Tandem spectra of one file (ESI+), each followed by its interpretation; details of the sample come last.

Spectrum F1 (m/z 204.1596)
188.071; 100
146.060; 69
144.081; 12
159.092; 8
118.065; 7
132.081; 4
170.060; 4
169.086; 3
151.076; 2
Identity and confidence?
Best ion formula, uncertain: C10H22NO3+. A better scan would help confirm this. Some main peaks are unassigned, so the spectrum may be mixed. RT 62 s.

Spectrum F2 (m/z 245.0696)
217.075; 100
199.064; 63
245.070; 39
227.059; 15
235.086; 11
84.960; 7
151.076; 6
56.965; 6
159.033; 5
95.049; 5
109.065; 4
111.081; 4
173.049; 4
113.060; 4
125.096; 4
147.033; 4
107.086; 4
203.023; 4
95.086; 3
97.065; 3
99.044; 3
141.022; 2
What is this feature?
Reads as metal adduct ion. (p = 0.85). RT 63 s.

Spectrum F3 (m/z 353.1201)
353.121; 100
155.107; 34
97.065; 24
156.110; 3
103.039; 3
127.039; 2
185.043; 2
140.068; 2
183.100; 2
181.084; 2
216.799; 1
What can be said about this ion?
Best ion formula, uncertain: C15H22NaO8+. This ion alone may not settle the call. (p = 0.69). RT 63 s.
Annotated peaks: 97.065: C6H9O+ | 103.039: C4H7O3+ | 127.039: C6H7O3+ | 155.107: C9H15O2+ | 181.084: C8H14NaO3+ | 183.100: C8H16NaO3+ | 185.043: C6H10NaO5+ | 353.121: C15H22NaO8+ (precursor)

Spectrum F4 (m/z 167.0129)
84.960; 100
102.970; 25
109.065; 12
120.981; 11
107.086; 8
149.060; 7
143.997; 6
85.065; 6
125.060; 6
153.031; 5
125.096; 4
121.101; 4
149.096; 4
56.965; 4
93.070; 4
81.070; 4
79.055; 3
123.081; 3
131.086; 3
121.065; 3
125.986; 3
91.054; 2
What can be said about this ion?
Likely calcium adduct ion: CaC5H7N2O2+. (p = 0.83). RT 63 s.

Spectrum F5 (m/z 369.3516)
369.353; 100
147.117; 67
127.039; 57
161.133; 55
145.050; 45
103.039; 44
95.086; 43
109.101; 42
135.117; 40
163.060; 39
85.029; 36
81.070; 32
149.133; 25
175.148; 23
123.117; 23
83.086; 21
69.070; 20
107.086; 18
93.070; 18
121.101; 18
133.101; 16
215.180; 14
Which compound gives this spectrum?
Small ions: 161.133 C12H17+, 149.133 C11H17+, 147.117 C11H15+, 135.117 C10H15+, 123.117 C9H15+, 109.101 C8H13+, 107.086 C8H11+, 103.039 C4H7O3+, 95.086 C7H11+, 93.070 C7H9+, 85.029 C4H5O2+, 83.086 C6H11+, 81.070 C6H9+, 69.070 C5H9+. No formula scored well. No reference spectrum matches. RT 66 s.

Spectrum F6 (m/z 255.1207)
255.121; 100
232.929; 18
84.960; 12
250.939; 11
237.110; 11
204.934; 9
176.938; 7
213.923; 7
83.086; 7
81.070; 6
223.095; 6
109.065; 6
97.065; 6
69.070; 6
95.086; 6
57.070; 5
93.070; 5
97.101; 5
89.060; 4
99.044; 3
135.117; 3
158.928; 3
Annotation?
Best ion formula, uncertain: C11H20NaO5+. (p = 0.56). RT 66 s.
Annotated peaks: 57.070: C4H9+ | 69.070: C5H9+ | 81.070: C6H9+ | 83.086: C6H11+ | 89.060: C4H9O2+ | 93.070: C7H9+ | 95.086: C7H11+ | 97.065: C6H9O+ | 97.101: C7H13+ | 99.044: C5H7O2+ | 109.065: C7H9O+ | 135.117: C10H15+ | 223.095: C10H16NaO4+ loss of CH4O | 237.110: C11H18NaO4+ loss of H2O | 255.121: C11H20NaO5+ (precursor)

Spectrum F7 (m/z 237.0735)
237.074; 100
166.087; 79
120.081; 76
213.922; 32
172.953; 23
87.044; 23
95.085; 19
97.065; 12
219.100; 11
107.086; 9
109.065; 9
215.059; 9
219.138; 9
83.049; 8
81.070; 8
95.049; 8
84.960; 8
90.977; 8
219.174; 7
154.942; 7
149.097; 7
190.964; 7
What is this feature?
Small ions: 109.065 C7H9O+, 107.086 C8H11+, 97.065 C6H9O+, 95.085 C7H11+, 95.049 C6H7O+, 87.044 C4H7O2+, 83.049 C5H7O+, 81.070 C6H9+. No formula scored well. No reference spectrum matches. RT 67 s.

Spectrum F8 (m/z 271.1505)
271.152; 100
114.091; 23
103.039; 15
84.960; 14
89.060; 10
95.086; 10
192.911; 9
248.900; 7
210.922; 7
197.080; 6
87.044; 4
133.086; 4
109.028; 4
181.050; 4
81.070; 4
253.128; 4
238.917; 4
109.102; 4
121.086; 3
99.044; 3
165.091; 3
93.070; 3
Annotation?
Best ion formula, uncertain: C12H24NaO5+. A better scan would help confirm this. RT 67 s.

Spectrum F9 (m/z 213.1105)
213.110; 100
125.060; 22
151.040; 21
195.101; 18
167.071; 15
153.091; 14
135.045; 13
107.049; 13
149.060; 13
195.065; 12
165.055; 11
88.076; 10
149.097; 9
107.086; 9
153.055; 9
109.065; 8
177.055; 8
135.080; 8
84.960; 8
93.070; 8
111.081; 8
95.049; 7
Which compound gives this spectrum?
Best ion formula, uncertain: C9H18NaO4+. The call may need more than this one scan. RT 68 s.

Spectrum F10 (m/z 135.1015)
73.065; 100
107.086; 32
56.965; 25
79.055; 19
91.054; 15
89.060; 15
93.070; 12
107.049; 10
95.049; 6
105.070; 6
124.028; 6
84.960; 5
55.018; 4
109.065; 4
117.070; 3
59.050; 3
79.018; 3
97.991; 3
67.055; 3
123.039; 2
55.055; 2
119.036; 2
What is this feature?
Tentatively 2-(2-Ethoxyethoxy)ethanol, CCOCCOCCO (C6H14O3, [M+H]+). Class: Organooxygen compounds. (p = 0.53). RT 68 s.
Ranked candidates for C6H14O3 [M+H]+: 0.53 2-(2-Ethoxyethoxy)ethanol, CCOCCOCCO | 0.04 2-(1-ethoxyethoxy)ethanol, CCOC(C)OCCO | 0.43 none of these
Annotated peaks: 55.018: C3H3O+ loss of C3H12O2 | 73.065: C4H9O+ loss of C2H6O2 | 89.060: C4H9O2+ loss of C2H6O

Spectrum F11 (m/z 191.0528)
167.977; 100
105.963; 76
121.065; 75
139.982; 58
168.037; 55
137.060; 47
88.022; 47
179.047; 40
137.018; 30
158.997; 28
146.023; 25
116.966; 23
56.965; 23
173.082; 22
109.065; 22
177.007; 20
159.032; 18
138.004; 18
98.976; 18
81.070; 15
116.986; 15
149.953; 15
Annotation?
No formula scored well. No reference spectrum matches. RT 68 s.

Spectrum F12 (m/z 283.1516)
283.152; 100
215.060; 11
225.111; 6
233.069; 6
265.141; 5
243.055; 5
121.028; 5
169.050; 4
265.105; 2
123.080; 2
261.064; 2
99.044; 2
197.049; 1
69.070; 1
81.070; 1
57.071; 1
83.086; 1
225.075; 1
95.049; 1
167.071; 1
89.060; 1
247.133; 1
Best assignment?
Likely formula C13H24O5 ([M+Na]+, ion C13H24NaO5+). RT 70 s.

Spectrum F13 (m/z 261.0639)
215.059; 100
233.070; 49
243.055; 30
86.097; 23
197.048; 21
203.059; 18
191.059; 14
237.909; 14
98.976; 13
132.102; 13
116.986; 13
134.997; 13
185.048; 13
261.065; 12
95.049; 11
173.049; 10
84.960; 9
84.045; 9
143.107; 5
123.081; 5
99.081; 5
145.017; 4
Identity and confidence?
Reads as metal adduct ion. (p = 0.63). RT 70 s.

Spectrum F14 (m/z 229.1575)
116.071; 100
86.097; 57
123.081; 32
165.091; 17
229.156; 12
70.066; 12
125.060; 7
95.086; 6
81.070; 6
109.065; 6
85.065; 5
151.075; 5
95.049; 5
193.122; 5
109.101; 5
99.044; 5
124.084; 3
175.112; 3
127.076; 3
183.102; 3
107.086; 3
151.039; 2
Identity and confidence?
Small ions: 109.065 C7H9O+, 95.086 C7H11+, 95.049 C6H7O+, 85.065 C5H9O+, 81.070 C6H9+. No formula scored well. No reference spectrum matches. RT 71 s.

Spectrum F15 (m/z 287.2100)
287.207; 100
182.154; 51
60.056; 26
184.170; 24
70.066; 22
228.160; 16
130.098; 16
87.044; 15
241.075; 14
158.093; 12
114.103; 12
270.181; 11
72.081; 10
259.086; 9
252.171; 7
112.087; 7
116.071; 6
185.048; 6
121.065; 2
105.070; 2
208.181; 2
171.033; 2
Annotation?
Likely formula C13H26N4O3 ([M+H]+, ion C13H27N4O3+). (p = 0.73). RT 71 s.
Annotated peaks: 70.066: C4H8N+ | 72.081: C4H10N+ | 87.044: C4H7O2+ | 105.070: C8H9+ | 112.087: C5H10N3+ | 114.103: C5H12N3+ | 116.071: C5H10NO2+ | 121.065: C8H9O+ | 130.098: C5H12N3O+ | 158.093: C6H12N3O2+ | 182.154: C11H20NO+ | 184.170: C11H22NO+ | 208.181: C12H22N3+ loss of CH5NO3 | 228.160: C12H22NO3+ loss of CH5N3 | 252.171: C13H22N3O2+ loss of H2O + NH3 | 270.181: C13H24N3O3+ loss of NH3 | 287.207: C13H27N4O3+ (precursor)

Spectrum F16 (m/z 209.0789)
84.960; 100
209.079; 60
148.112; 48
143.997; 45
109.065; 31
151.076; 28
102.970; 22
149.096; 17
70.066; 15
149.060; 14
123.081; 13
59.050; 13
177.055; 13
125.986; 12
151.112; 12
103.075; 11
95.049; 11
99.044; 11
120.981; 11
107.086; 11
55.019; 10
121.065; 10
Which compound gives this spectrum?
Small ions: 109.065 C7H9O+, 107.086 C8H11+, 70.066 C4H8N+, 59.050 C3H7O+, 55.019 C3H3O+. No formula scored well. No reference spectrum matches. RT 72 s.

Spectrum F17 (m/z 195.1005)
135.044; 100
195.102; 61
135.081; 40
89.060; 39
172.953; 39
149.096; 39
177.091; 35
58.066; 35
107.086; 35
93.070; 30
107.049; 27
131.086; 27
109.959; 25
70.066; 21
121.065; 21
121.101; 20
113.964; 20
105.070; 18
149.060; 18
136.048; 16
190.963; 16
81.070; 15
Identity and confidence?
Precursor loses C2H6O to 149.060, CH2O2 + H2O to 131.086. Small ions: 149.096 C10H13O+, 135.081 C9H11O+, 131.086 C10H11+, 121.065 C8H9O+, 107.086 C8H11+, 105.070 C8H9+, 93.070 C7H9+, 89.060 C4H9O2+, 81.070 C6H9+, 70.066 C4H8N+, 58.066 C3H8N+. No formula scored well. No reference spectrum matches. RT 73 s.

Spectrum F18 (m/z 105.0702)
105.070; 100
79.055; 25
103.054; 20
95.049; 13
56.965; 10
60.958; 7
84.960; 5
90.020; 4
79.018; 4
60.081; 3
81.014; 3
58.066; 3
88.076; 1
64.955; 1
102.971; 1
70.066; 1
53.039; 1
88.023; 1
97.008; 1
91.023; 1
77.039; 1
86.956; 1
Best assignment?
Composition C8H9+; not identified further. RT 73 s.

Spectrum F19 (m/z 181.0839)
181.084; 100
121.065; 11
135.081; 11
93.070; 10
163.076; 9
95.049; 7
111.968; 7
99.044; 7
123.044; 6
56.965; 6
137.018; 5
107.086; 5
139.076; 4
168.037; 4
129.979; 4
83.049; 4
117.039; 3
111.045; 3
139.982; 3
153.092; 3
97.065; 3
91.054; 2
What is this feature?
Best ion formula, uncertain: C8H14NaO3+. The call may need more than this one scan. RT 74 s.

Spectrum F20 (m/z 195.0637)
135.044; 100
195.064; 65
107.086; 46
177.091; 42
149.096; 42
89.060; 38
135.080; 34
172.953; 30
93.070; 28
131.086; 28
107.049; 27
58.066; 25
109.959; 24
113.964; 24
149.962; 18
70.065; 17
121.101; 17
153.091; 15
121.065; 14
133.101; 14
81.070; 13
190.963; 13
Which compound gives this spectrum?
Small ions: 121.065 C8H9O+, 107.086 C8H11+, 93.070 C7H9+, 89.060 C4H9O2+, 81.070 C6H9+, 58.066 C3H8N+. No formula scored well. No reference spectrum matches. RT 75 s.

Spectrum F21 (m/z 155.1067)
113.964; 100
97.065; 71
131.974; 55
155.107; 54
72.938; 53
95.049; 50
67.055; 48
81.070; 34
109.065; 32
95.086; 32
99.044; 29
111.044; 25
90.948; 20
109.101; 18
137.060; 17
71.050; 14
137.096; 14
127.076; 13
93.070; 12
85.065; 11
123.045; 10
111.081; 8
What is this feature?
Likely formula C9H14O2 ([M+H]+, ion C9H15O2+). (p = 0.90). RT 75 s.
Annotated peaks: 67.055: C5H7+ loss of C4H8O2 | 71.050: C4H7O+ loss of C5H8O | 81.070: C6H9+ loss of C3H6O2 | 85.065: C5H9O+ loss of C4H6O | 93.070: C7H9+ loss of C2H6O2 | 95.049: C6H7O+ loss of C3H8O | 95.086: C7H11+ loss of C2H4O2 | 97.065: C6H9O+ loss of C3H6O | 99.044: C5H7O2+ loss of C4H8 | 109.065: C7H9O+ loss of C2H6O | 109.101: C8H13+ loss of CH2O2 | 111.044: C6H7O2+ loss of C3H8 | 111.081: C7H11O+ loss of C2H4O | 127.076: C7H11O2+ loss of C2H4 | 137.096: C9H13O+ loss of H2O | 155.107: C9H15O2+ (precursor)

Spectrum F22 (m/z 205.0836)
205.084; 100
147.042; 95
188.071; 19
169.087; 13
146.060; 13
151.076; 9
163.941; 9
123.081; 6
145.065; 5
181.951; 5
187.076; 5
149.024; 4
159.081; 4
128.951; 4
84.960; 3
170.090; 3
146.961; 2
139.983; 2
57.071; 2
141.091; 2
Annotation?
Best ion formula, uncertain: C10H14NaO3+. (p = 0.77). RT 76 s.
Annotated peaks: 145.065: C10H9O+ loss of H5NaO2 | 147.042: C7H8NaO2+ loss of C3H6O | 151.076: C9H11O2+ loss of CH3NaO | 169.087: C9H13O3+ loss of CHNa | 205.084: C10H14NaO3+ (precursor)

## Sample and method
Organism: Homo sapiens
Acquired on: Q Exactive
Run details: clinical group: healthy; extract: ethanol-water (9:1); material: nasal cavity; method: C18 positive ESI, Q Exactive
Dataset: Amerindians UrbanizationGradient
